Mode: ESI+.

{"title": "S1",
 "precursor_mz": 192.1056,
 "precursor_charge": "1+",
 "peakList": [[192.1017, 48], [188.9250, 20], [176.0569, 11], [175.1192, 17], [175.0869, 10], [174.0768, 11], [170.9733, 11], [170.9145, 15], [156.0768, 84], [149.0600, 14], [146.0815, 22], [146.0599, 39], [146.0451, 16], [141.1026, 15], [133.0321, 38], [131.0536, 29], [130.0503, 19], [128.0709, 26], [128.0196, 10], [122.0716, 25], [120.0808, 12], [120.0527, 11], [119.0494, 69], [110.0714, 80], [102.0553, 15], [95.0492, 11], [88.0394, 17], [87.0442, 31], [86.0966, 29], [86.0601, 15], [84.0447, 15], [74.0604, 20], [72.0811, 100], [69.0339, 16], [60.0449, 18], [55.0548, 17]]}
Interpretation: Mass differences fit C3H9N to 133.0321. Low-mass fragments fit 102.0553 C4H8NO2+, 88.0394 C3H6NO2+, 87.0442 C4H7O2+, 86.0966 C5H12N+, 86.0601 C4H8NO+, 74.0604 C3H8NO+, 72.0811 C4H10N+, 60.0449 C2H6NO+, 55.0548 C4H7+. Formula: undetermined. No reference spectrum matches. Retention 0.3 min.

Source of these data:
Source: Homo sapiens
MS platform: Q Exactive
Preparation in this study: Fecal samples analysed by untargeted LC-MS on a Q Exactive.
Clinical group: inflammatory bowel disease
Material: feces
Project: IBD Stool Samples Metabolomics
